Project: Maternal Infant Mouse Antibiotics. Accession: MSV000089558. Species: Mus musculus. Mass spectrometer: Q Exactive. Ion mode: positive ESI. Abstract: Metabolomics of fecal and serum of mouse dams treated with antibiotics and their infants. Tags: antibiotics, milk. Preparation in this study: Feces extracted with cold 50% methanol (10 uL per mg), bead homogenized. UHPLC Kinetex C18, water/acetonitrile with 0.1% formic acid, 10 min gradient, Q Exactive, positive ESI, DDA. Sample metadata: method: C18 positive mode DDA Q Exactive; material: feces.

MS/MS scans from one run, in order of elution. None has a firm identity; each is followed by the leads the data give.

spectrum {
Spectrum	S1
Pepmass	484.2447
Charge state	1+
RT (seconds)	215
95.0856; 134 <C7H11+>
166.0865; 179 <C9H12NO2+>
180.1021; 218 <C10H14NO2+>
253.1953; 163 <C19H25+>
255.2111; 172 <C19H27+>
271.2058; 135 <C19H27O+>
331.1656; 206 <C18H23N2O4+>
359.1606; 1000 <C19H23N2O5+>
360.1640; 229
395.2949; 185
}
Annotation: Best ion formula, uncertain: C26H34N3O6+. (p = 0.53)

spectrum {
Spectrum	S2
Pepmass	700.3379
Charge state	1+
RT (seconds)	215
124.0760; 113 <C7H10NO+>
134.0967; 111 <C9H12N+>
144.0809; 131 <C10H10N+>
180.1021; 1000 <C10H14NO2+>
243.1493; 337 <C15H19N2O+>
273.0908; 112
285.1600; 311
287.1063; 390
303.1704; 176 <C17H23N2O3+>
410.1750; 459 <C19H28N3O5S+>
}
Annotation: Ion C35H50N5O8S+, likely [M+H]+ of C35H49N5O8S; structure open. (p = 0.90).
Chance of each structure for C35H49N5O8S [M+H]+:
0.06 CCC1=C(C)C(Cc2[nH]c(Cc3[nH]c(CC4NC(=O)C(C)=C4CC)c(C)c3CCC(=O)O)c(CCC(=O)NCCS(=O)(=O)O)c2C)NC1=O (in silico)
0.05 CCC1=C(C)C(Cc2[nH]c(Cc3[nH]c(CC4NC(=O)C(C)=C4CC)c(C)c3CCC(=O)NCCS(=O)(=O)O)c(CCC(=O)O)c2C)NC1=O (in silico)
0.89 other

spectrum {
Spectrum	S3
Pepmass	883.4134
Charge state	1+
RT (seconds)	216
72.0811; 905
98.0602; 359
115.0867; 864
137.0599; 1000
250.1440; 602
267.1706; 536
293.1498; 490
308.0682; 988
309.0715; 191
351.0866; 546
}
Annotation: Fragments with one fitting formula: 137.0599 C8H9O2+, 115.0867 C5H11N2O+, 98.0602 C5H8NO+, 72.0811 C4H10N+. Formula: undetermined. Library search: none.

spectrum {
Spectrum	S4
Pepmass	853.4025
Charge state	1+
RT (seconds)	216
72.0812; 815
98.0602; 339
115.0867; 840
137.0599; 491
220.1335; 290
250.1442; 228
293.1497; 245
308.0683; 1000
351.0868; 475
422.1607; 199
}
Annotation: Fragments with one fitting formula: 137.0599 C8H9O2+, 115.0867 C5H11N2O+, 98.0602 C5H8NO+, 72.0812 C4H10N+. Formula: undetermined. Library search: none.

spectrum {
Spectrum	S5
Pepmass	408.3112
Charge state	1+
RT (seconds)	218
81.0701; 84 <C6H9+>
107.0856; 91 <C8H11+>
119.0856; 81 <C9H11+>
145.1013; 86 <C11H13+>
159.1170; 108 <C12H15+>
213.1638; 115 <C16H21+>
355.2295; 182
355.2633; 1000 <C24H35O2+>
356.2667; 294
373.2739; 246 <C24H37O3+>
}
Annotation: [M+NH4]+ of C24H38O4; a weak lead is 7alpha-hydroxy-3-oxo-5beta-cholan-24-oate, CC(CCC(=O)O)C1CCC2C3C(O)CC4CC(=O)CCC4(C)C3CCC12C or something close to it. (p = 0.68).
Chance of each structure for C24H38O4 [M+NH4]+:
0.30 Apocholic acid, CC(CCC(=O)O)C1CCC2=C3CCC4CC(O)CCC4(C)C3CC(O)C21C
0.12 7alpha-hydroxy-3-oxo-5beta-cholan-24-oate, CC(CCC(=O)O)C1CCC2C3C(O)CC4CC(=O)CCC4(C)C3CCC12C
0.58 other

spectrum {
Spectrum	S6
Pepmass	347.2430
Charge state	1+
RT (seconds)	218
81.0701; 422 <C6H9+>
93.0700; 255 <C7H9+>
95.0856; 363 <C7H11+>
107.0857; 241 <C8H11+>
109.1013; 297 <C8H13+>
121.1013; 377
133.1014; 291 <C10H13+>
275.2010; 813 <C18H27O2+>
293.2115; 1000 <C18H29O3+>
294.2149; 268
}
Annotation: Ion C18H35O6+, likely [M+H]+ of C18H34O6; structure open. (p = 0.98).
Chance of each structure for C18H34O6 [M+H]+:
0.30 Phloionic acid, O=C(O)CCCCCCCC(O)C(O)CCCCCCCC(=O)O
0.70 other

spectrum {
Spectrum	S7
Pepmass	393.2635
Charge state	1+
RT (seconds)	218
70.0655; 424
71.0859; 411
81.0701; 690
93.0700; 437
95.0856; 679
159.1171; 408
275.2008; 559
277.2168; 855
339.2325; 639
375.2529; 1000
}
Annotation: Precursor loses H2O to 375.2529, 3 H2O to 339.2325. Fragments with one fitting formula: 159.1171 C12H15+, 95.0856 C7H11+, 93.0700 C7H9+, 81.0701 C6H9+, 71.0859 C5H11+, 70.0655 C4H8N+. Often a marker: 70.0655 (proline immonium); isomers are possible. Formula: undetermined. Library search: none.

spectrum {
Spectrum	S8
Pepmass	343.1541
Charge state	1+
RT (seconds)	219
93.0700; 44 <C7H9+>
105.0337; 703 <C7H5O+>
106.0370; 45
163.0756; 1000 <C10H11O2+>
164.0789; 119
}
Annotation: Tentatively Di(propylene glycol) dibenzoate, CC(COCC(C)OC(=O)c1ccccc1)OC(=O)c1ccccc1 (C20H22O5, [M+H]+). Class: Benzene and substituted derivatives. (p = 0.59).
Chance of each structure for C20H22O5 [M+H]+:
0.59 Di(propylene glycol) dibenzoate, CC(COCC(C)OC(=O)c1ccccc1)OC(=O)c1ccccc1
0.11 2-(2-benzoyloxypropoxy)propyl benzoate, CC(COC(=O)c1ccccc1)OCC(C)OC(=O)c1ccccc1
0.10 3-(3-benzoyloxypropoxy)propyl benzoate, O=C(OCCCOCCCOC(=O)c1ccccc1)c1ccccc1
0.09 2-(1-benzoyloxypropan-2-yloxy)propyl benzoate, CC(COC(=O)c1ccccc1)OC(C)COC(=O)c1ccccc1
0.11 other

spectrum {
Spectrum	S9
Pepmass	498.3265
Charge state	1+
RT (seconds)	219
95.0856; 383 <C7H11+>
107.0856; 338 <C8H11+>
108.0479; 466 <C3H10NOS+>
126.0221; 678 <C2H8NO3S+>
145.1014; 575 <C11H13+>
147.1170; 351 <C11H15+>
149.1328; 307 <C11H17+>
309.2580; 1000
337.2530; 557 <C24H33O+>
355.2637; 483 <C24H35O2+>
}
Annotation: Ion formula C27H48NO5S+; adduct and structure open. A better scan would help confirm this. (p = 0.91)

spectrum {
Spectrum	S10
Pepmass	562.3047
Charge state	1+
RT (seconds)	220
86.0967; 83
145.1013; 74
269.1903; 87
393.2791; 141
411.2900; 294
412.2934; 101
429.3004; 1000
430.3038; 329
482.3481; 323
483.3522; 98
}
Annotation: Best ion formula, uncertain: C27H48NO9S+.

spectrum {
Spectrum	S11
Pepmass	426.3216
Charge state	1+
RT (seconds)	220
81.0701; 202 <C6H9+>
95.0856; 189 <C7H11+>
107.0856; 240 <C8H11+>
125.0963; 238 <C8H13O+>
189.1122; 204 <C9H17O4+>
277.2165; 273 <C18H29O2+>
355.2635; 759 <C24H35O2+>
356.2669; 222
373.2741; 1000 <C24H37O3+>
374.2774; 309
}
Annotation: [M+NH4]+ of C24H40O5; a weak lead is cholic acid, CC(CCC(=O)O)C1CCC2C3C(O)CC4CC(O)CCC4(C)C3CC(O)C12C or something close to it. Class: Steroids and steroid derivatives. (p = 0.56).
Chance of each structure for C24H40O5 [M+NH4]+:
0.06 3alpha,11beta,12beta-Trihydroxy-5beta-cholan-24-oic Acid, CC(CCC(=O)O)C1CCC2C3CCC4CC(O)CCC4(C)C3C(O)C(O)C12C
0.05 cholic acid, CC(CCC(=O)O)C1CCC2C3C(O)CC4CC(O)CCC4(C)C3CC(O)C12C
0.04 6a,12a-Dihydroxylithocholic acid, CC(CCC(=O)O)C1CCC2C3CC(O)C4CC(O)CCC4(C)C3CC(O)C12C
0.04 3a,4b,12a-Trihydroxy-5b-cholanoic acid, CC(CCC(=O)O)C1CCC2C3CCC4C(O)C(O)CCC4(C)C3CC(O)C12C
0.04 CC(CCC(=O)O)C1CCC2C3C(O)CC4CC(O)CCC4(C)C3C(O)CC12C
0.77 other

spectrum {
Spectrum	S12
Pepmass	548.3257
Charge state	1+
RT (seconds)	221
81.0701; 198 <C6H9+>
95.0857; 195 <C7H11+>
109.1013; 527 <C8H13+>
121.1014; 173
379.2999; 377
397.3105; 1000
398.3141; 304
415.3210; 604
416.3242; 179
468.3695; 287 <C27H50NO5+>
}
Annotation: Best ion formula, uncertain: C27H50NO8S+. (p = 0.64)

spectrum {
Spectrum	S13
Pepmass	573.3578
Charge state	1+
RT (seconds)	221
95.0856; 223 <C7H11+>
109.1013; 213 <C8H13+>
120.0809; 227 <C8H10N+>
126.0221; 1000 <C2H8NO3S+>
159.1171; 273 <C12H15+>
182.0813; 216 <C9H12NO3+>
213.1639; 259 <C16H21+>
248.0956; 233 <C10H18NO4S+>
255.2109; 206 <C19H27+>
504.3152; 236
}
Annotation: Best ion formula, uncertain: C29H53N2O7S+. (p = 0.50)

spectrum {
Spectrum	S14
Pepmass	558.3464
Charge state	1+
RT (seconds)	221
75.0266; 240 <C3H7S+>
95.0856; 301 <C7H11+>
109.1013; 207 <C8H13+>
116.0708; 199 <C5H10NO2+>
120.0809; 346 <C8H10N+>
126.0221; 1000 <C2H8NO3S+>
159.1170; 233 <C12H15+>
232.1165; 293 <C14H18NS+>
248.0954; 234 <C10H18NO4S+>
255.2108; 214 <C19H27+>
}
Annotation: [M+H]+ of C29H51NO7S; a weak lead is CC(CCCC(C)C1CCC2C3C(O)CC4CC(O)CC(O)C4(C)C3CCC12C)C(=O)NCCS(=O)(=O)O or something close to it. (p = 0.50)

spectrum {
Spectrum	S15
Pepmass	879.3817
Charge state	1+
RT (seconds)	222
72.0812; 68 <C4H10N+>
115.0868; 45 <C5H11N2O+>
145.0286; 190 <C9H5O2+>
177.0548; 1000 <C10H9O3+>
178.0582; 104
265.1550; 148 <C14H21N2O3+>
291.1342; 104 <C15H19N2O4+>
325.1077; 70 <C19H17O5+>
351.0868; 88 <C20H15O6+>
}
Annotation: Best ion formula, uncertain: C48H55N4O12+. (p = 0.89)

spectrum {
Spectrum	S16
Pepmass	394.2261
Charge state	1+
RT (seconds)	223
70.0655; 1000
81.0701; 109 <C6H9+>
87.0918; 444
88.0758; 140
125.0962; 135 <C8H13O+>
189.1122; 160 <C9H17O4+>
277.2165; 109
330.2430; 153
359.2696; 271
377.2802; 354
}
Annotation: Ion formula C18H36NO6S+; adduct and structure open. A better scan would help confirm this. (p = 0.95)

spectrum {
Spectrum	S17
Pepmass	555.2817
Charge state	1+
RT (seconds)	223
70.0655; 65 <C4H8N+>
116.0708; 332 <C5H10NO2+>
120.0810; 733 <C8H10N+>
162.0552; 596 <C9H8NO2+>
163.0586; 76
231.1132; 1000 <C13H15N2O2+>
232.1167; 126
247.1443; 82 <C14H19N2O2+>
263.1395; 118 <C14H19N2O3+>
275.1394; 152 <C15H19N2O3+>
}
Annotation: Best ion formula, uncertain: C29H39N4O7+. (p = 0.87)

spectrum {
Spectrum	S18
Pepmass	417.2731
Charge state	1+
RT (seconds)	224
81.0701; 107 <C6H9+>
95.0855; 84 <C7H11+>
99.0806; 75 <C6H11O+>
106.0500; 78 <C3H8NO3+>
109.1013; 101 <C8H13+>
121.1012; 74
133.1015; 82 <C10H13+>
135.1168; 65 <C10H15+>
285.1851; 185 <C19H25O2+>
417.2728; 1000 <C22H38N2NaO4+ precursor>
}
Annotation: Best ion formula, uncertain: C22H38N2NaO4+. Another ion of the same compound would help confirm this. (p = 0.74)

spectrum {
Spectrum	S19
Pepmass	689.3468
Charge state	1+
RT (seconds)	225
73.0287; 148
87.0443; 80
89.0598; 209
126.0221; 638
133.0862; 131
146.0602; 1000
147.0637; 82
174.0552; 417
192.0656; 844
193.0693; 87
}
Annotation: Fragments with one fitting formula: 133.0862 C6H13O3+, 89.0598 C4H9O2+, 87.0443 C4H7O2+, 73.0287 C3H5O2+. Often a marker: 89.0598 (polyethylene glycol unit); isomers are possible. Formula: undetermined. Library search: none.

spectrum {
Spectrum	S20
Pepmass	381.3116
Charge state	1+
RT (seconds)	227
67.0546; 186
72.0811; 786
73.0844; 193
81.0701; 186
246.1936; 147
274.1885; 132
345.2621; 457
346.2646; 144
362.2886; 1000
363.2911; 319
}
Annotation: Ion formula C22H41N2O3+; adduct and structure open. A better scan would help confirm this. Some main peaks are unassigned, so the spectrum may be mixed.

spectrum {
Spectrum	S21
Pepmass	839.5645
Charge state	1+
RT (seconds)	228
72.0811; 143
73.0288; 110 <C3H5O2+>
89.0598; 259
147.0442; 158 <C9H7O2+>
177.0548; 251 <C10H9O3+>
344.2588; 153
361.2856; 385
379.2958; 492
431.2773; 1000 <C24H40NaO5+>
432.2800; 326
}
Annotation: Best ion formula, uncertain: C48H80NaO10+. Another ion of the same compound would help confirm this. (p = 0.82)

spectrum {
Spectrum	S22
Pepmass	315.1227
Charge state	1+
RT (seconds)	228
105.0336; 143 <C7H5O+ benzoyl>
149.0599; 1000 <C9H9O2+ (*CCOC(=O)c1ccccc1)>
150.0632; 100
}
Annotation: Likely Diethylene glycol dibenzoate, O=C(OCCOCCOC(=O)c1ccccc1)c1ccccc1 (C18H18O5, [M+H]+). (p = 0.84).
Chance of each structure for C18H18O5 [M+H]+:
0.84 Diethylene glycol dibenzoate, O=C(OCCOCCOC(=O)c1ccccc1)c1ccccc1
0.16 other

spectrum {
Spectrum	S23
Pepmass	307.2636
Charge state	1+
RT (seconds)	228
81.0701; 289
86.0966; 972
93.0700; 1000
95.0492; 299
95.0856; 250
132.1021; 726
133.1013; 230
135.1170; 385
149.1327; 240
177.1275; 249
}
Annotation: Fragments with one fitting formula: 149.1327 C11H17+, 135.1170 C10H15+, 133.1013 C10H13+, 95.0856 C7H11+, 95.0492 C6H7O+, 93.0700 C7H9+, 86.0966 C5H12N+, 81.0701 C6H9+. Often a marker: 86.0966 (leucine or isoleucine immonium); isomers are possible. Formula: undetermined. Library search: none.

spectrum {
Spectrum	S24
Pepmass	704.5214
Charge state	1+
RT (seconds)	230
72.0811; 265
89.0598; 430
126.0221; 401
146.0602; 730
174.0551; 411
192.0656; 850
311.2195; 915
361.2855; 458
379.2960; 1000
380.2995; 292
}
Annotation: Fragments with one fitting formula: 89.0598 C4H9O2+, 72.0811 C4H10N+. Often a marker: 89.0598 (polyethylene glycol unit); isomers are possible. Formula: undetermined. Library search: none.

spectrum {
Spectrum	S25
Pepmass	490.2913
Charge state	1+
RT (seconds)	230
69.0703; 44 <C5H9+>
70.0655; 47 <C4H8N+>
86.0966; 1000 <C5H12N+>
87.0999; 52
116.0707; 319 <C5H10NO2+>
229.1550; 85 <C11H21N2O3+>
234.1491; 323 <C14H20NO2+>
235.1525; 56
262.1441; 140 <C15H20NO3+>
}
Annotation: Best ion formula, uncertain: C26H40N3O6+. (p = 0.86)

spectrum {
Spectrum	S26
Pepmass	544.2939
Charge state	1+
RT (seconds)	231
70.0656; 245 <C4H8N+>
74.0604; 256 <C3H8NO+>
116.0708; 425 <C5H10NO2+>
120.0809; 570 <C8H10N+>
233.1499; 301
251.1795; 347 <C19H23+>
393.2791; 376
411.2900; 1000
412.2935; 316
464.3377; 694 <C27H46NO5+>
}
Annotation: Best ion formula, uncertain: C27H46NO8S+. Another ion of the same compound would help confirm this. (p = 0.56)

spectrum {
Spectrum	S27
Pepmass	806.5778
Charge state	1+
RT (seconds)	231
323.2374; 108 <C23H31O+>
341.2480; 1000 <C23H33O2+>
342.2513; 273
359.2585; 588 <C23H35O3+>
360.2620; 139
377.2691; 107 <C23H37O4+>
412.3061; 153 <C23H42NO5+>
413.3091; 42
}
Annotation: [2M+NH4]+ of C23H38O5; probably Norcholic acid, CC(CC(=O)O)C1CCC2C3C(O)CC4CC(O)CCC4(C)C3CC(O)C12C or a near isomer. Another ion of the same compound would help confirm this. (p = 0.84)

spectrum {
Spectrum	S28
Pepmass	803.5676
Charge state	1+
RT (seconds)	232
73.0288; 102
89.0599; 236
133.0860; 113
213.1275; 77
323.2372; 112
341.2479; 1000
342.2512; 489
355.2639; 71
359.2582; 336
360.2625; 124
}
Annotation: Fragments with one fitting formula: 133.0860 C6H13O3+, 89.0599 C4H9O2+, 73.0288 C3H5O2+. Often a marker: 89.0599 (polyethylene glycol unit); isomers are possible. Formula: undetermined. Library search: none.

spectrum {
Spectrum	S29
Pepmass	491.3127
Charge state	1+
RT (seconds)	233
81.0701; 297 <C6H9+>
84.0810; 978 <C5H10N+>
86.0966; 1000 <C5H12N+>
95.0856; 322 <C7H11+>
104.1071; 679 <C5H14NO+>
130.0864; 304 <C6H12NO2+>
149.0962; 350 <C10H13O+>
184.0734; 286 <C9H12O4+•>
255.1706; 295 <C13H23N2O3+>
473.3015; 357 <C27H41N2O5+>
}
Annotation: Best ion formula, uncertain: C27H43N2O6+. A better scan would help confirm this. (p = 0.75)

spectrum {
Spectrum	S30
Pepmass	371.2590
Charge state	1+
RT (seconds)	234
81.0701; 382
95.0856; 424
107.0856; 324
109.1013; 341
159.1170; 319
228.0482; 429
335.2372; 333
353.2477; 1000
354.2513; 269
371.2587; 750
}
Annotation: Precursor loses H2O to 353.2477, 2 H2O to 335.2372. Fragments with one fitting formula: 159.1170 C12H15+, 109.1013 C8H13+, 107.0856 C8H11+, 95.0856 C7H11+, 81.0701 C6H9+. Formula: undetermined. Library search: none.

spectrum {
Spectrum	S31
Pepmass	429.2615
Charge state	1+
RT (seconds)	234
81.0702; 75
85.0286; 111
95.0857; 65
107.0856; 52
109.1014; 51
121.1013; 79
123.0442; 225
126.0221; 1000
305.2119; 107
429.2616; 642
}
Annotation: Ion C24H38NaO5+, likely [M+Na]+ of C24H38O5; structure open.

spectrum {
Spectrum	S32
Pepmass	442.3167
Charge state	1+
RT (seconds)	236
81.0701; 435 <C6H9+>
95.0856; 399 <C7H11+>
116.0707; 392
228.0481; 845
274.0536; 502
299.0851; 1000
353.2480; 874 <C24H33O2+>
371.2585; 611 <C24H35O3+>
389.2690; 463 <C24H37O4+>
407.2791; 425 <C24H39O5+>
}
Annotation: Best ion formula, uncertain: C24H44NO6+. (p = 0.85)

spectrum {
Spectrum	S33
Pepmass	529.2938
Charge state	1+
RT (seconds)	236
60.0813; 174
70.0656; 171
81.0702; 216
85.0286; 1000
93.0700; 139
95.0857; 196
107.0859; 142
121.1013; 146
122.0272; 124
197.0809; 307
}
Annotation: Fragments with one fitting formula: 107.0859 C8H11+, 95.0857 C7H11+, 93.0700 C7H9+, 85.0286 C4H5O2+, 81.0702 C6H9+, 70.0656 C4H8N+, 60.0813 C3H10N+. Often a marker: 85.0286 (the acylcarnitine marker), 70.0656 (proline immonium); isomers are possible. Tentative formulas, best first: C26H45N2O7S+ (score 0.17, explains 96%). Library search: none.

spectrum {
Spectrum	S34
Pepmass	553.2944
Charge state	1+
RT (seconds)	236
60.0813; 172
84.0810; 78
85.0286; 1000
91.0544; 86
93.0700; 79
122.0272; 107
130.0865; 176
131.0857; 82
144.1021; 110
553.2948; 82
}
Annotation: Tentative formulas, best first: C28H45N2O7S+ (score 0.53, explains 97%). If C28H45N2O7S+: assigned ions: 144.1021 C7H14NO2+, 131.0857 C10H11+, 130.0865 C6H12NO2+, 122.0272 C3H8NO2S+, 93.0700 C7H9+, 91.0544 C7H7+, 85.0286 C4H5O2+, 84.0810 C5H10N+, 60.0813 C3H10N+. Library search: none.
